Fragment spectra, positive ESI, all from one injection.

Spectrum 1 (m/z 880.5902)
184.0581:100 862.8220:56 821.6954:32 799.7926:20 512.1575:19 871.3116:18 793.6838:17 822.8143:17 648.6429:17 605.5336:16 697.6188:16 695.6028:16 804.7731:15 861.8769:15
Tentative composition C45H87NO13P+. This scan alone may not settle the call. Retention 50.2 min.

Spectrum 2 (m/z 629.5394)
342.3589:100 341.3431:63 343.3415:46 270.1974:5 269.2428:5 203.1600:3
Tentative composition C41H71O4+. What was isolated is the M+2 isotope of that ion. Retention 50.3 min.

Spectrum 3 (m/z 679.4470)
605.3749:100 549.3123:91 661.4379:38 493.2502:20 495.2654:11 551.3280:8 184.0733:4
Precursor loses H2O to 661.4379. Ranked ion formulas (unconfirmed): C42H64O5P+, score 0.48; C32H63N4O11+, score 0.18. Retention 49.9 min.

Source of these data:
Organism or sample type: Homo sapiens
MS platform: LTQ Orbitrap Velos
Material: Calu-3 2B4 cells
Treatment: MERS-CoV delta4b mutant infection
Time: 12 hours
Method: lipidomics, positive mode
Title: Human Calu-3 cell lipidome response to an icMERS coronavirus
